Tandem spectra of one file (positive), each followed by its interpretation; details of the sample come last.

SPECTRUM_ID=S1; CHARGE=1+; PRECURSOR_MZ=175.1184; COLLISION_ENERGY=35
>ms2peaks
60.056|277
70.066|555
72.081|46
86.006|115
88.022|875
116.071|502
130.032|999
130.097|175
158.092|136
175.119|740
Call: [M+H]+ of C6H14N4O2, probably Arginine, NC(N)=NCCCC(N)C(=O)O. Eluted at 920 s.

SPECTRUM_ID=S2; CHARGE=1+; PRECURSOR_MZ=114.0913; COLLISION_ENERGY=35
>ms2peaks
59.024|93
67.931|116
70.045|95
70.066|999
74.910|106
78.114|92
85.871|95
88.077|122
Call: Ion C6H12NO+, likely [M+H]+ of C6H11NO; structure open. Eluted at 921 s.
Chance of each structure for C6H11NO [M+H]+: 2,4,5-trimethyl-2,5-dihydro-1,3-oxazole, CC1=NC(C)OC1C, p=0.15; other, p=0.85
Peak formulas, by exact mass: m/z 70.066 C4H8N+ loss of C2H4O; m/z 88.077 C4H10NO+ loss of C2H2

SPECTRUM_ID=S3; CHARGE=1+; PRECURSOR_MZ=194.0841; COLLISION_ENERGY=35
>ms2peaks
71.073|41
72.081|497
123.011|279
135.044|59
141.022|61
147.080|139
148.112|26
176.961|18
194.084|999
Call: Best ion formula, uncertain: C7H16NO3S+. Eluted at 924 s.
Peak formulas, by exact mass: m/z 72.081 C4H10N+; m/z 123.011 C3H7O3S+ loss of C4H9N; m/z 194.084 C7H16NO3S+ precursor

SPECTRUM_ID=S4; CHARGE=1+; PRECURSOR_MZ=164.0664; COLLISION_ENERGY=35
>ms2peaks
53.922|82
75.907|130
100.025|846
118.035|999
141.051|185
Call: Reads as magnesium adduct ion (MgC6H10N3O+). Eluted at 924 s.

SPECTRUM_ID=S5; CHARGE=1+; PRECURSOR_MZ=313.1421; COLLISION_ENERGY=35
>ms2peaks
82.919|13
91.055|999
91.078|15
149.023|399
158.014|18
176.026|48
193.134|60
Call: Likely Benzyl butyl phthalate, CCCCOC(=O)c1ccccc1C(=O)OCc1ccccc1 or a close isomer (C19H20O4, [M+H]+). Likely class: Benzene and substituted derivatives. Eluted at 927 s.
Chance of each structure for C19H20O4 [M+H]+: Benzyl butyl phthalate, CCCCOC(=O)c1ccccc1C(=O)OCc1ccccc1, p=0.86; other, p=0.14
Peak formulas, by exact mass: m/z 91.055 C7H7+; m/z 149.023 C8H5O3+

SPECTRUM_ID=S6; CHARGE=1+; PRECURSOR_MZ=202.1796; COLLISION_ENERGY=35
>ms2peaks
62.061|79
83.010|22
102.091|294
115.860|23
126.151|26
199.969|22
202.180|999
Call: [M+H]+ of C11H23NO2, probably 4-Hydroxy-1-(2-hydroxyethyl)-2,2,6,6-tetramethylpiperidine, CC1(C)CC(O)CC(C)(C)N1CCO. Eluted at 928 s.
Chance of each structure for C11H23NO2 [M+H]+: 4-Hydroxy-1-(2-hydroxyethyl)-2,2,6,6-tetramethylpiperidine, CC1(C)CC(O)CC(C)(C)N1CCO, p=0.75; other, p=0.25
Peak formulas, by exact mass: m/z 62.061 C2H8NO+; m/z 102.091 C5H12NO+; m/z 202.180 C11H24NO2+ precursor

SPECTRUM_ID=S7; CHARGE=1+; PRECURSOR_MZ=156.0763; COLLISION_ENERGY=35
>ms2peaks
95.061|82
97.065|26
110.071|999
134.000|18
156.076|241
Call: Ion C6H10N3O2+, likely [M+H]+ of C6H9N3O2; structure open. Eluted at 931 s.
Chance of each structure for C6H9N3O2 [M+H]+: histidine, NC(Cc1c[nH]cn1)C(=O)O, p=0.38; 3-Imidazolyl-alanine, NC(Cc1ncc[nH]1)C(=O)O, p=0.04; Cc1ncc(N)n1CC(=O)O (in silico), p=0.03; other, p=0.55
Peak formulas, by exact mass: m/z 95.061 C5H7N2+ loss of CH3NO2; m/z 110.071 C5H8N3+ loss of CH2O2; m/z 156.076 C6H10N3O2+ precursor

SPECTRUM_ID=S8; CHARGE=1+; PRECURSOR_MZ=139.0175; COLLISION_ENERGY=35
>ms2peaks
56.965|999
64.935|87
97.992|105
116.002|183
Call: Reads as calcium adduct ion (CaC4H7N2O+). A better scan would help confirm this. Eluted at 934 s.

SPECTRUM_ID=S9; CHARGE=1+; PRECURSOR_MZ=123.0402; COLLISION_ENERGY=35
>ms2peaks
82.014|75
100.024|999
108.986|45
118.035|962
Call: Reads as magnesium adduct ion (MgC4H7N2O+). Eluted at 934 s.

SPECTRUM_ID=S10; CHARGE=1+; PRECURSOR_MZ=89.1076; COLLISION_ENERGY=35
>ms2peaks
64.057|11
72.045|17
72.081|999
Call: Ion C4H13N2+, likely [M+H]+ of C4H12N2; structure open. Likely class: Organonitrogen compounds. Eluted at 938 s.
Chance of each structure for C4H12N2 [M+H]+: Putrescine, NCCCCN, p=0.11; other, p=0.89
Peak formulas, by exact mass: m/z 72.081 C4H10N+ loss of NH3

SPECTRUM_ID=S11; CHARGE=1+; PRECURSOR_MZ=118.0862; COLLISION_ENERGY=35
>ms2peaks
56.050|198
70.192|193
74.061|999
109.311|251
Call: The ion is C5H12NO2+. Eluted at 942 s.
Peak formulas, by exact mass: m/z 56.050 C3H6N+ loss of C2H6O2; m/z 74.061 C3H8NO+ loss of C2H4O

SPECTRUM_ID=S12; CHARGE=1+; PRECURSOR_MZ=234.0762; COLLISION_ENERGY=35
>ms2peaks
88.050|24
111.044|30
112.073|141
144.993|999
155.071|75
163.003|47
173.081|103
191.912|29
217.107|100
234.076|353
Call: [M+Na]+ of C7H17NO4S; best candidate, uncertain: C[N+](C)(CCO)CCCS(=O)(=O)[O-]. Likely class: Organic sulfonic acids and derivatives. Eluted at 942 s.
Chance of each structure for C7H17NO4S [M+Na]+: C[N+](C)(CCO)CCCS(=O)(=O)[O-], p=0.59; other, p=0.41
Peak formulas, by exact mass: m/z 112.073 C4H11NNaO+; m/z 144.993 C3H6NaO3S+ loss of C4H11NO; m/z 163.003 C3H8NaO4S+ loss of C4H9N; m/z 234.076 C7H17NNaO4S+ precursor

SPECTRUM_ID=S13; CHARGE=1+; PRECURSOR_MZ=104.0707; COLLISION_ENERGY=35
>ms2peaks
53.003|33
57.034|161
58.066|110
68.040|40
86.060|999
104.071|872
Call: [M+H]+ of C4H9NO2; best candidate, uncertain: 3-aminoisobutanoic acid, CC(CN)C(=O)O. Eluted at 945 s.
Chance of each structure for C4H9NO2 [M+H]+: 3-aminoisobutanoic acid, CC(CN)C(=O)O, p=0.62; other, p=0.38
Peak formulas, by exact mass: m/z 57.034 C3H5O+ loss of CH5NO; m/z 58.066 C3H8N+ loss of CH2O2; m/z 86.060 C4H8NO+ loss of H2O; m/z 104.071 C4H10NO2+ precursor

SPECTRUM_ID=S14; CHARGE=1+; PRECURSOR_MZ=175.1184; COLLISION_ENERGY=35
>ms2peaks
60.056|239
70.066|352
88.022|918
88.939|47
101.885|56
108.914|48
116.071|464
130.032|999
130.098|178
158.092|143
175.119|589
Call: [M+H]+ of C6H14N4O2, probably Arginine, NC(N)=NCCCC(N)C(=O)O. Eluted at 945 s.

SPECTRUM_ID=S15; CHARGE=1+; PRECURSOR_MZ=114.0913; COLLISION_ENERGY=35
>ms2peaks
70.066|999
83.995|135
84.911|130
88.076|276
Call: Ion C6H12NO+, likely [M+H]+ of C6H11NO; structure open. Eluted at 945 s.
Chance of each structure for C6H11NO [M+H]+: 2,4,5-trimethyl-2,5-dihydro-1,3-oxazole, CC1=NC(C)OC1C, p=0.14; other, p=0.86
Peak formulas, by exact mass: m/z 70.066 C4H8N+ loss of C2H4O; m/z 88.076 C4H10NO+ loss of C2H2

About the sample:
Organism or sample type: Mus musculus
Acquired on: Thermo Q Exactive Orbitrap
Health: normal pregnancy (euglycemic)
Treatment: 13C-glucose infusion of dam for 3 hours
Material: fetal brain
Time: embryonic day 10
Genotype: wild type dam
Run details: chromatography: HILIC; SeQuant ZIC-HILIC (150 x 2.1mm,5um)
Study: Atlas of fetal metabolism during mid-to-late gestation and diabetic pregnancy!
